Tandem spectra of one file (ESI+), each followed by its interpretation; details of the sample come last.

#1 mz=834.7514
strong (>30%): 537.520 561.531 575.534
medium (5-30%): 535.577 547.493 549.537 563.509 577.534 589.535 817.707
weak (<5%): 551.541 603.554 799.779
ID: Composition C52H100NO6+; not identified further. A better scan would help confirm this. Observed at 1638 s.

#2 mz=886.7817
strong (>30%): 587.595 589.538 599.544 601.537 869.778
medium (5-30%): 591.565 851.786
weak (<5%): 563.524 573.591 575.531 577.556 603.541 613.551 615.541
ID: Best ion formula, uncertain: C56H104NO6+. A better scan would help confirm this. Observed at 1639 s.

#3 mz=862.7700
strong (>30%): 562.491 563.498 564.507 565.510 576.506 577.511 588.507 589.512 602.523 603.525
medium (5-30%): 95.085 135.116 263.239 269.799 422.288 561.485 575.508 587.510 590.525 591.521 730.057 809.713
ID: Best ion formula, uncertain: C54H102NO6+. The selected precursor is its M+2 isotope peak. Observed at 1639 s.

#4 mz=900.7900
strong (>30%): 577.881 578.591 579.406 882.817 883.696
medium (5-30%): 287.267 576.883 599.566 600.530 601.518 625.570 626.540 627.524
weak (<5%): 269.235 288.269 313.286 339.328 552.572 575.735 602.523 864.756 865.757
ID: Best ion formula, uncertain: C57H104NO6+. The selected precursor is its M+2 isotope peak. Observed at 1641 s.

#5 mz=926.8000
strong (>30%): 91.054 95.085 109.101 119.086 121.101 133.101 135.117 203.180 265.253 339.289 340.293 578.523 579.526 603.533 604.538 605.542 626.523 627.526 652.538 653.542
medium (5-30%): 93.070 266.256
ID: Composition C59H106NO6+; not identified further. Class: Glycerolipids. The selected precursor is its M+2 isotope peak. Estimated probability 0.97. Observed at 1641 s.

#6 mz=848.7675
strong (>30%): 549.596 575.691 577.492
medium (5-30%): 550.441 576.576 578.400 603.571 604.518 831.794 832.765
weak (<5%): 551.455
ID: Composition C53H102NO6+; not identified further. A better scan would help confirm this. Observed at 1644 s.

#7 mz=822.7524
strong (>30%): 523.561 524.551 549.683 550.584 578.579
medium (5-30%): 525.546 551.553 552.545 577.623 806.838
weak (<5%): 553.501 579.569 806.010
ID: Best ion formula, uncertain: C51H100NO6+. Observed at 1645 s.

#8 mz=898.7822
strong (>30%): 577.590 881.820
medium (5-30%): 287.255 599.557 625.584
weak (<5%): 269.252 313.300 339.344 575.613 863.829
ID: Likely formula C57H100O6 ([M+NH4]+, ion C57H104NO6+). Class: Glycerolipids. A better scan would help confirm this. Estimated probability 0.88. Observed at 1646 s.
Peaks:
  577.590: C39H77O2+

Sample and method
Organism: Homo sapiens
Instrument: LTQ Velos ETD
Clinical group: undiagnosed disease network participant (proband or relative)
Method: LC-MS/MS lipidomics, positive mode
Material: blood plasma
Project: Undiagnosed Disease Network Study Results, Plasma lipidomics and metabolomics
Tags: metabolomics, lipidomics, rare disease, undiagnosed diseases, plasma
